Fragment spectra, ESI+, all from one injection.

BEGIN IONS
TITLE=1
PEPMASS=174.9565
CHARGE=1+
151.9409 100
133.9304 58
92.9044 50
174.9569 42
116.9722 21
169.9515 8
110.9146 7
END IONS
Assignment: Likely inorganic or metal-containing ion. Confidence 0.80. Retention 5.8 min.

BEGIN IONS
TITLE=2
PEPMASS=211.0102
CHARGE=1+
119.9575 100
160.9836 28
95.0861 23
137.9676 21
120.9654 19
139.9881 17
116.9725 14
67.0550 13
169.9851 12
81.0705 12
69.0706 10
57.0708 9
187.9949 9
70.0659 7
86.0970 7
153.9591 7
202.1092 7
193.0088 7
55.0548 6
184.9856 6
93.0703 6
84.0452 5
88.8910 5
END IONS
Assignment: Likely inorganic or metal-containing ion. Confidence 0.80. Retention 5.7 min.

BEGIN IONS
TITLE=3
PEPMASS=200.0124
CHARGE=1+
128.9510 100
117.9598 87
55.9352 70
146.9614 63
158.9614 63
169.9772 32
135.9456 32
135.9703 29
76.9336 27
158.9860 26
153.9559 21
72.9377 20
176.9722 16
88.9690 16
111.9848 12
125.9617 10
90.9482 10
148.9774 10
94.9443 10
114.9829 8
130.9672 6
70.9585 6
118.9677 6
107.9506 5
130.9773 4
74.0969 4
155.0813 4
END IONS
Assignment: Likely inorganic or metal-containing ion. Confidence 0.80. Retention 5.7 min.

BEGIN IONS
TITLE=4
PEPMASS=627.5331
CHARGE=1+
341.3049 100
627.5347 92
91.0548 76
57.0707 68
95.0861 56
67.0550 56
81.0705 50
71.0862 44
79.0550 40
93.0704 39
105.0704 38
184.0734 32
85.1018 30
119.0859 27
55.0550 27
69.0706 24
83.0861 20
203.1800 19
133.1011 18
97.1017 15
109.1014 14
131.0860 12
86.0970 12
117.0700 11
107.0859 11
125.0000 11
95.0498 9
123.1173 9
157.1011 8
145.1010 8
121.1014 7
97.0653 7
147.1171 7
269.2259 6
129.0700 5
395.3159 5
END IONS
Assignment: By mass alone: 147.1171 C11H15+, 131.0860 C10H11+, 123.1173 C9H15+, 121.1014 C9H13+, 119.0859 C9H11+, 117.0700 C9H9+, 109.1014 C8H13+, 107.0859 C8H11+, 105.0704 C8H9+, 97.1017 C7H13+, 97.0653 C6H9O+, 95.0861 C7H11+, 95.0498 C6H7O+, 93.0704 C7H9+, 91.0548 C7H7+, 86.0970 C5H12N+, 85.1018 C6H13+, 83.0861 C6H11+, 81.0705 C6H9+, 79.0550 C6H7+, 71.0862 C5H11+, 69.0706 C5H9+, 67.0550 C5H7+. Retention 5.7 min.

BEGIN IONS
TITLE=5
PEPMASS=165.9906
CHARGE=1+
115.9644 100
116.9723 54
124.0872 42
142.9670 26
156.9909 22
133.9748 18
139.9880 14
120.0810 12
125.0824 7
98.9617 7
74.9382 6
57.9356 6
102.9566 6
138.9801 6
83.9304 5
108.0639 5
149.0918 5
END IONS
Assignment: Likely inorganic or metal-containing ion. Confidence 0.80. Retention 5.6 min.

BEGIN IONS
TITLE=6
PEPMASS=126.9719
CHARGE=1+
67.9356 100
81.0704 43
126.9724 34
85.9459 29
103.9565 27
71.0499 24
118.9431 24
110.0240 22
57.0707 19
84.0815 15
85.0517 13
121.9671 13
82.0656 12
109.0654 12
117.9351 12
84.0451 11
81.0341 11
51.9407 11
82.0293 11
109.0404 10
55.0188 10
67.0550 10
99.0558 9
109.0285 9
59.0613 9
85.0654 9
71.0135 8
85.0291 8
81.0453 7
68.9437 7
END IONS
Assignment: Likely chromium adduct ion: CrC2H5NO2+. Confidence 0.88. Retention 5.7 min.

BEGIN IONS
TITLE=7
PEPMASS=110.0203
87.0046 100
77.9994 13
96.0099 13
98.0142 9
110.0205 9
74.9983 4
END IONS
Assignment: Likely magnesium adduct ion: MgC2H4N3O+. This scan alone may not settle the call. Confidence 0.90. Retention 5.8 min.

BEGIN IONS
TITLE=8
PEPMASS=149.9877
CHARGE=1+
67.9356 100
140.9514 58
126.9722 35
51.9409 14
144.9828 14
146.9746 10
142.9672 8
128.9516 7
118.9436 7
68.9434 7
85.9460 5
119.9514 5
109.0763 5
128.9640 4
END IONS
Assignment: Likely inorganic or metal-containing ion. Confidence 0.80. Retention 5.7 min.

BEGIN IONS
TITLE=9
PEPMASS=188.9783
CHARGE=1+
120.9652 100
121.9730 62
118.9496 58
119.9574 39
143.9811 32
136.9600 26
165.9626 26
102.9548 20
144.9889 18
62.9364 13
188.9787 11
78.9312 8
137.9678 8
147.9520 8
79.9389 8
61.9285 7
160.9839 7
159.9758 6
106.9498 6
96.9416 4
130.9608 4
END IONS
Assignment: Likely inorganic or metal-containing ion. Confidence 0.80. Retention 5.6 min.

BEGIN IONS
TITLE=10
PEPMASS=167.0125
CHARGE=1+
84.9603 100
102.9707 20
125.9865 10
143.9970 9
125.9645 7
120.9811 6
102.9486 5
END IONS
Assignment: Likely inorganic or metal-containing ion. Confidence 0.80. Retention 5.8 min.

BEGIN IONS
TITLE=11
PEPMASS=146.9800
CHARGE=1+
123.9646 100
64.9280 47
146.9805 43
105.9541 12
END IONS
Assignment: Likely inorganic or metal-containing ion. Confidence 0.80. Retention 5.6 min.

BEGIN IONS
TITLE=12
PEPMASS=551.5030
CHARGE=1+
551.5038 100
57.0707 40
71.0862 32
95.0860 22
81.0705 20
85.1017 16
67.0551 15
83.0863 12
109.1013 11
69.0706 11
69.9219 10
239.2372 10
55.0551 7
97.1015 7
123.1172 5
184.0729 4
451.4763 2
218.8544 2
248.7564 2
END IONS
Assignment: Best ion formula, uncertain: C35H67O4+. Retention 5.7 min.
Peak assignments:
  55.0551 C4H7+
  57.0707 C4H9+
  67.0551 C5H7+
  69.0706 C5H9+
  71.0862 C5H11+
  81.0705 C6H9+
  83.0863 C6H11+
  85.1017 C6H13+
  95.0860 C7H11+
  97.1015 C7H13+
  109.1013 C8H13+
  123.1172 C9H15+
  239.2372 C16H31O+
  551.5038 C35H67O4+ precursor

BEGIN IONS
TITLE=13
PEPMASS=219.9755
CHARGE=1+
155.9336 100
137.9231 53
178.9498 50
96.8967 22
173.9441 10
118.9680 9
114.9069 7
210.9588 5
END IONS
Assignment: Likely inorganic or metal-containing ion. Confidence 0.80. Retention 5.8 min.

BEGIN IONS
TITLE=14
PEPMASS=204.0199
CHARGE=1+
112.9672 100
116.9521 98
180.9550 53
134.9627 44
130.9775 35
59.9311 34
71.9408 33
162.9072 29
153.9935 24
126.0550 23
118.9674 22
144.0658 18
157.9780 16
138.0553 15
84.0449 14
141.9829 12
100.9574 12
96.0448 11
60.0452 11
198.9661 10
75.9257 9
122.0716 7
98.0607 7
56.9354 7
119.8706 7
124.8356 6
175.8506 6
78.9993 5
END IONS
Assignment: Likely inorganic or metal-containing ion. Confidence 0.80. Retention 5.7 min.

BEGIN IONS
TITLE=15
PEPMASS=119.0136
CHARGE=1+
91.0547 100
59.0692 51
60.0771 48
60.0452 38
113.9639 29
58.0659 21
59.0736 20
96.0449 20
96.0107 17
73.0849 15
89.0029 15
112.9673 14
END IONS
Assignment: Mass differences fit CH2O to 89.0029. Retention 5.7 min.

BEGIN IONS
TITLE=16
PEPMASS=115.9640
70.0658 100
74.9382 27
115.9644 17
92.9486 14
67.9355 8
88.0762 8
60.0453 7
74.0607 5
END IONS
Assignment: Likely nickel adduct ion: NiC2H4NO+. This scan alone may not settle the call. Confidence 0.81. Retention 5.8 min.

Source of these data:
Acquired on: Q Exactive Plus
Run type: blank
Method: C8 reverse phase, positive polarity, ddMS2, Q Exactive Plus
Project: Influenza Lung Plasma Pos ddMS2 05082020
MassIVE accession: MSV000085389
